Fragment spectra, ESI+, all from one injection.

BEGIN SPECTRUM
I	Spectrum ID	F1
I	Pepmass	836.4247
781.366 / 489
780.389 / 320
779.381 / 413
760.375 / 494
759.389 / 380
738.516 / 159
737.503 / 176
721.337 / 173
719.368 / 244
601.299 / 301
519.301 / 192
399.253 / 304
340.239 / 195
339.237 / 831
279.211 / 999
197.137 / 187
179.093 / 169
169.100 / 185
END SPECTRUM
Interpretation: Ion formula probably C39H66NO18+. This ion alone may not settle the call. RT 6.0 min.
Assigned peaks: 279.211 C21H27+; 339.237 C16H35O7+; 399.253 C25H35O4+; 519.301 C22H47O13+; 719.368 C31H59O18+; 721.337 C37H53O14+; 759.389 C33H61NO18+•; 760.375 C36H58NO16+ (loss of C3H8O2); 781.366 C35H59NO18+•

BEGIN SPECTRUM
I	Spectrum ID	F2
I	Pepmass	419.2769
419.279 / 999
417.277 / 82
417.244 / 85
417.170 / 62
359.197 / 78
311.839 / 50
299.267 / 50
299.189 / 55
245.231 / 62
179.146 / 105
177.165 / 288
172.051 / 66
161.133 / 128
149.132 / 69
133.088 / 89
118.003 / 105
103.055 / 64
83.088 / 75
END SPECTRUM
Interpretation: Ion formula probably C25H39O5+. This scan alone may not settle the call. RT 6.0 min.

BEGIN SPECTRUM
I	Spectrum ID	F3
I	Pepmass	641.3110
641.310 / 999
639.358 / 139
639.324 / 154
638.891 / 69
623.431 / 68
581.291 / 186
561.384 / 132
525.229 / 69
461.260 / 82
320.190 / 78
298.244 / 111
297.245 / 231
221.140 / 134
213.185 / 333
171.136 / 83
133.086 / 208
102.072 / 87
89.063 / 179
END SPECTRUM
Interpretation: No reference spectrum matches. No formula scored well. Neutral losses: C2H4O2 to 581.291. RT 5.9 min.

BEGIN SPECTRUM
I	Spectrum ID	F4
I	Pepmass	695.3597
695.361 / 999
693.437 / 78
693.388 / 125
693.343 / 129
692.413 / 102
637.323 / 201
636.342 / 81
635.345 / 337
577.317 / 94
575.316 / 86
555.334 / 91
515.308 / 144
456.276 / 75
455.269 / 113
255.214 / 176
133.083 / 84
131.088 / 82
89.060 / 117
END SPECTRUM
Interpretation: Ion formula probably C36H55O13+. This scan alone may not settle the call. RT 6.0 min.

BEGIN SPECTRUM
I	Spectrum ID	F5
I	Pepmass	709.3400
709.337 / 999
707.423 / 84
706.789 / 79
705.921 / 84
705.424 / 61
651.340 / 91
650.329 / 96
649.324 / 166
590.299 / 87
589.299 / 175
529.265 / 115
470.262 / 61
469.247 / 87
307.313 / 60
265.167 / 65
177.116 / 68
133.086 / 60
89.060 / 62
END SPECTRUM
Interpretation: Ion formula probably C34H54NaO14+. RT 6.1 min.

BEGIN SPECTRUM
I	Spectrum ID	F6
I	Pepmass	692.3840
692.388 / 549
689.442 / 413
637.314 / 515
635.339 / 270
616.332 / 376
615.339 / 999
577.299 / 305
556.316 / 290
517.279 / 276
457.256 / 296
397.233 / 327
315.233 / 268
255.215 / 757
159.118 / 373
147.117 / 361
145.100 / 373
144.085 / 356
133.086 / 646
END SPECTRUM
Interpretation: Ion formula probably C33H58NO14+. This scan alone may not settle the call. RT 6.1 min.

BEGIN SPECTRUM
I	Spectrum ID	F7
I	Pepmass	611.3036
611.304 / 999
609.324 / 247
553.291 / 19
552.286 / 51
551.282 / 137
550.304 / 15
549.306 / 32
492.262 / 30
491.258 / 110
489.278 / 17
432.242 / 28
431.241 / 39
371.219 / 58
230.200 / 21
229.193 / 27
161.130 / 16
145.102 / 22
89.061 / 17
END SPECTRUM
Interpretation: Ion formula probably C29H48NaO12+. This scan alone may not settle the call. RT 6.0 min.
Assigned peaks: 145.102 C11H13+; 371.219 C21H32NaO4+; 431.241 C23H36NaO6+; 489.278 C26H42NaO7+; 491.258 C25H40NaO8+; 549.306 C28H46NaO9+ (loss of CH2O3); 551.282 C27H44NaO10+ (loss of C2H4O2); 611.304 C29H48NaO12+ (precursor)

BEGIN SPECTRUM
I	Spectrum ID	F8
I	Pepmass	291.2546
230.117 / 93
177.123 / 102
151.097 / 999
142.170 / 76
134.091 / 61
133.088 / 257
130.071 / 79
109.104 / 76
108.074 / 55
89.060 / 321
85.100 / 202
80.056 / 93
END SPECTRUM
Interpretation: Ion C16H35O4+, likely [M+H]+ of C16H34O4; structure open. This scan alone may not settle the call. RT 5.8 min.
Assigned peaks: 151.097 C6H15O4+
Possible structures for C16H34O4 [M+H]+ (probability): 2-[2-(2-decoxyethoxy)ethoxy]ethanol, CCCCCCCCCCOCCOCCOCCO: 0.34; 2-[2-[2-(3-methylnonoxy)ethoxy]ethoxy]ethanol, CCCCCCC(C)CCOCCOCCOCCO: 0.03; 2-[2-[2-(2-methylnonoxy)ethoxy]ethoxy]ethanol, CCCCCCCC(C)COCCOCCOCCO: 0.03; none of these: 0.60

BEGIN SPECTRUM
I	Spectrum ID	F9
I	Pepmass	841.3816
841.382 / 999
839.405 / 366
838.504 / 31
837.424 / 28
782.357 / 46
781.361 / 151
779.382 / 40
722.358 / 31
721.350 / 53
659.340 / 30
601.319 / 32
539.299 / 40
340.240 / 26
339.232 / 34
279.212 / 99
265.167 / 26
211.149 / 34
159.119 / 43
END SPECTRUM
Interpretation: Ion formula probably C41H54N8NaO10+. This scan alone may not settle the call. RT 6.0 min.
Assigned peaks: 211.149 C16H19+; 265.167 C16H22N2Na+; 279.212 C10H27N6O3+; 339.232 C23H31O2+; 779.382 C40H52N8NaO7+ (loss of CH2O3); 781.361 C39H50N8NaO8+ (loss of C2H4O2); 782.357 C40H51N6NaO9+•; 841.382 C41H54N8NaO10+ (precursor)

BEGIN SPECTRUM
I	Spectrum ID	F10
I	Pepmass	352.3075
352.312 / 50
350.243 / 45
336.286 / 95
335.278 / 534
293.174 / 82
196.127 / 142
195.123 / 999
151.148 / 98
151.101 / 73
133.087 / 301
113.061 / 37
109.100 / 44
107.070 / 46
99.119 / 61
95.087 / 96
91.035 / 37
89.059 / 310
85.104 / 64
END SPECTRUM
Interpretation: Ion formula probably C18H42NO5+. This scan alone may not settle the call. RT 5.9 min.
Assigned peaks: 107.070 C4H11O3+; 151.148 C11H19+; 195.123 C8H19O5+; 335.278 C18H39O5+ (loss of NH3)
Possible structures for C18H38O5 [M+NH4]+ (probability): 2-[2-[2-(2-decoxyethoxy)ethoxy]ethoxy]ethanol, CCCCCCCCCCOCCOCCOCCOCCO: 0.27; none of these: 0.73

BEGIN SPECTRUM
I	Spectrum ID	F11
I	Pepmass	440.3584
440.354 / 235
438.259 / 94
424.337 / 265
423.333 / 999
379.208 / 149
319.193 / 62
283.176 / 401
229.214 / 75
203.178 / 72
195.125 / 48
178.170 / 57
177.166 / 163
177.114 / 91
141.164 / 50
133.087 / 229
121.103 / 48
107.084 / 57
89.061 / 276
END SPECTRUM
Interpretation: Ion C22H50NO7+, likely [M+NH4]+ of C22H46O7; structure open. Class: Organooxygen compounds. This scan alone may not settle the call. RT 5.9 min.
Assigned peaks: 107.084 C8H11+; 141.164 C10H21+; 203.178 C15H23+; 283.176 C12H27O7+; 423.333 C22H47O7+ (loss of NH3); 440.354 C22H50NO7+ (precursor)
Possible structures for C22H46O7 [M+NH4]+ (probability): CCCCCCCCCCOCCOCCOCCOCCOCCOCCO: 0.37; CCCCCCCCC(C)OCCOCCOCCOCCOCCOCCO (in silico): 0.04; CCCCCC(CCC)COCCOCCOCCOCCOCCOCCO: 0.04; none of these: 0.55

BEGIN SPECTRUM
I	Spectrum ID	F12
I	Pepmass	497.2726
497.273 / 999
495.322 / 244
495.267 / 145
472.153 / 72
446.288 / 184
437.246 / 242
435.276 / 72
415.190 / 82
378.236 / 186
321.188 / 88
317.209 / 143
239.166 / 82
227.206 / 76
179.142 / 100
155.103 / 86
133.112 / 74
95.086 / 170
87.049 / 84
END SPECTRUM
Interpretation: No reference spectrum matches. No formula scored well. Neutral losses: C6H12O6 to 317.209. Fragments with one fitting formula: 95.086 C7H11+. RT 6.0 min.

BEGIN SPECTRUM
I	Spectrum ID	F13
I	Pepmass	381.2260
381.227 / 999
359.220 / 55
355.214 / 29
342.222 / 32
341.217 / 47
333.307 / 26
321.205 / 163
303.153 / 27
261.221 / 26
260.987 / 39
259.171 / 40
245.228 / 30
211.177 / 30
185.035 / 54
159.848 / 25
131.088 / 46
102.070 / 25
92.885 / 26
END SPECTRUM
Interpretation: Ion formula probably C19H34NaO6+. This scan alone may not settle the call. RT 6.1 min.

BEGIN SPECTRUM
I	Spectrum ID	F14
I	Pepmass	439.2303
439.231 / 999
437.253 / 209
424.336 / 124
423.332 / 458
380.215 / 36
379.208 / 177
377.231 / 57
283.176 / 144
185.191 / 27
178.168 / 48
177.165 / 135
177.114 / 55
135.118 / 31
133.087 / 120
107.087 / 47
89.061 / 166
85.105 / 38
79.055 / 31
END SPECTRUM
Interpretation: Ion formula probably C21H36NaO8+. This scan alone may not settle the call. RT 5.9 min.

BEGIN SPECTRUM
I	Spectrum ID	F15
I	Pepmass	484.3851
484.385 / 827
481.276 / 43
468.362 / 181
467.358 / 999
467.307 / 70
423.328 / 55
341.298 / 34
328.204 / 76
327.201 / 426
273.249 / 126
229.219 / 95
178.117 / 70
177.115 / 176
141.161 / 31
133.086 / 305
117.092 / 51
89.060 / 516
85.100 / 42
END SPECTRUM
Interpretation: [M+NH4]+ of C24H50O8; a weak lead is CCCCCCCCCCOCCOCCOCCOCCOCCOCCOCCO or something close to it. Class: Organooxygen compounds. RT 5.9 min.
Assigned peaks: 85.100 C6H13+; 89.060 C4H9O2+; 117.092 C6H13O2+; 177.115 C11H15NO+•; 327.201 C14H31O8+; 467.358 C24H51O8+ (loss of NH3); 484.385 C24H54NO8+ (precursor)
Possible structures for C24H50O8 [M+NH4]+ (probability): CCCCCCCCCCOCCOCCOCCOCCOCCOCCOCCO: 0.57; CC(C)CCCCCCCOCCOCCOCCOCCOCCOCCOCCO: 0.06; none of these: 0.37

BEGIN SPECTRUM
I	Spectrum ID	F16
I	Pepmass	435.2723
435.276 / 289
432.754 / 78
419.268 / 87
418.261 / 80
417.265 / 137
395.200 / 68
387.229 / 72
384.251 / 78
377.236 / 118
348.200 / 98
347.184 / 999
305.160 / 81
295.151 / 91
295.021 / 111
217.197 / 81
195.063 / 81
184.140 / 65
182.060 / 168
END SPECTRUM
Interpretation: Ion formula probably C25H39O6+. This scan alone may not settle the call. RT 6.1 min.
Assigned peaks: 195.063 C10H11O4+; 347.184 C20H27O5+ (loss of C5H12O); 417.265 C25H37O5+ (loss of H2O); 435.276 C25H39O6+ (precursor)

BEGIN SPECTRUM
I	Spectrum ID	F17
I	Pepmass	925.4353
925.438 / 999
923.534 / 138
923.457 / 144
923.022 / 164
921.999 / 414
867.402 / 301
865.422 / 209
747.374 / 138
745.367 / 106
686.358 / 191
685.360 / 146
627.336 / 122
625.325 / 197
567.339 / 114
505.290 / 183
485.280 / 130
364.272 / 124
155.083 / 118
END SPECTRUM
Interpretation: Ion formula probably C44H70NaO19+. This scan alone may not settle the call. RT 6.1 min.
Assigned peaks: 364.272 C24H37NaO+•; 567.339 C27H51O12+; 625.325 C25H53O17+; 686.358 C36H55NaO11+•; 925.438 C44H70NaO19+ (precursor)

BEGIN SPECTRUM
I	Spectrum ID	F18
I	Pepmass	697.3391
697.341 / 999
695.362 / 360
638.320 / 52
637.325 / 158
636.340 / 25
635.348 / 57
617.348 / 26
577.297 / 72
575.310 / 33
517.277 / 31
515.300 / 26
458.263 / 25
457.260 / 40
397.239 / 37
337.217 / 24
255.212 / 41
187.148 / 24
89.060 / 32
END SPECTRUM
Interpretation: Ion formula probably C33H54NaO14+. This scan alone may not settle the call. RT 6.1 min.

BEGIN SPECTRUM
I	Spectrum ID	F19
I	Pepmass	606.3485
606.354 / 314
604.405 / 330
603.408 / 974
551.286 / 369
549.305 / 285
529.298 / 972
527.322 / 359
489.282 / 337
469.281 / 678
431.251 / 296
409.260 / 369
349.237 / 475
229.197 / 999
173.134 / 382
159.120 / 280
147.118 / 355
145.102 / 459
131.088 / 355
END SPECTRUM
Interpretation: Ion formula probably C29H52NO12+. This scan alone may not settle the call. RT 6.0 min.
Assigned peaks: 145.102 C11H13+; 349.237 C21H33O4+; 431.251 C21H37NO8+•; 489.282 C28H41O7+; 527.322 C28H47O9+ (loss of CH5NO3); 529.298 C27H45O10+ (loss of C2H7NO2); 606.354 C29H52NO12+ (precursor)

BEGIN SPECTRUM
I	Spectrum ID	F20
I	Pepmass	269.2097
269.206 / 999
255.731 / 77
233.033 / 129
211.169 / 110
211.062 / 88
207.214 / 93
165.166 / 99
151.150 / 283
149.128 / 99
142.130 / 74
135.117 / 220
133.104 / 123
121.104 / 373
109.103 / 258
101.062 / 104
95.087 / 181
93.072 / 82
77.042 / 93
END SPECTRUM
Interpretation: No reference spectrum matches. No formula scored well. Fragments with one fitting formula: 135.117 C10H15+. RT 5.8 min.

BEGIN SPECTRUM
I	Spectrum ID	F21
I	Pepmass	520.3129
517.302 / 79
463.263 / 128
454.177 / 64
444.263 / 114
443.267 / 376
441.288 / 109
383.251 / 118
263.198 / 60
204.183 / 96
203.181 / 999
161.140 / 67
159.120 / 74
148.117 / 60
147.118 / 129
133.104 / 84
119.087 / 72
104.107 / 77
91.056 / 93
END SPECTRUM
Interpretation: Composition C25H46NO10+; not identified further. This scan alone may not settle the call. RT 6.1 min.

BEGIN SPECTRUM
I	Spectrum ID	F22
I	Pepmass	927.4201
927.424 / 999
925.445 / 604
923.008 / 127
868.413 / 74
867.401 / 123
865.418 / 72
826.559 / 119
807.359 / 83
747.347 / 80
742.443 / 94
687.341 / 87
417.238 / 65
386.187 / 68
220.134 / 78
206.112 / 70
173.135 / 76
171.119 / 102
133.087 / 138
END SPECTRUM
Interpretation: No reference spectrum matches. No formula scored well. Neutral losses: C2H4O2 to 867.401. RT 6.0 min.

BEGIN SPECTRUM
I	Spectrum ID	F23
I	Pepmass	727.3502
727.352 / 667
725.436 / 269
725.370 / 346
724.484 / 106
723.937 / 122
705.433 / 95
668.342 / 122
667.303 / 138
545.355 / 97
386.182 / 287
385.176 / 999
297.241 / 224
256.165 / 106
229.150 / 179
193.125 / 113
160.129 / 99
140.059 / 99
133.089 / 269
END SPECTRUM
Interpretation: Ion formula probably C34H56NaO15+. This ion alone may not settle the call. RT 6.1 min.

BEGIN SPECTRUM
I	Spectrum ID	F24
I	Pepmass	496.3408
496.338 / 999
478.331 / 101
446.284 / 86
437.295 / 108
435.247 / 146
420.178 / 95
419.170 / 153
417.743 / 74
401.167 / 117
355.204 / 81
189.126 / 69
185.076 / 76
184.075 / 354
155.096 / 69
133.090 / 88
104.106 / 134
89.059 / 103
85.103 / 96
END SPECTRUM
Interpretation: Ion formula probably C24H51NO7P+. RT 5.8 min.

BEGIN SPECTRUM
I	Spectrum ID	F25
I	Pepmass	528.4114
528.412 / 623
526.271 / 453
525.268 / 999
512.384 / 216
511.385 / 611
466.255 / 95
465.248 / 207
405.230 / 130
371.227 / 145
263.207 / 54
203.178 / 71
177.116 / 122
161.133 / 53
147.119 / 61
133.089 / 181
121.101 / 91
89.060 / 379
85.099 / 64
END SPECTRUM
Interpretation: Ion C26H58NO9+, likely [M+NH4]+ of C26H54O9; structure open. RT 5.9 min.

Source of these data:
Sample origin: Homo sapiens
Acquired on: maXis
Study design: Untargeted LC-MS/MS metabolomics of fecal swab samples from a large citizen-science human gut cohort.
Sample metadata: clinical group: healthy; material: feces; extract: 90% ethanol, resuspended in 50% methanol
Dataset: AmericanGut3K dataset
MassIVE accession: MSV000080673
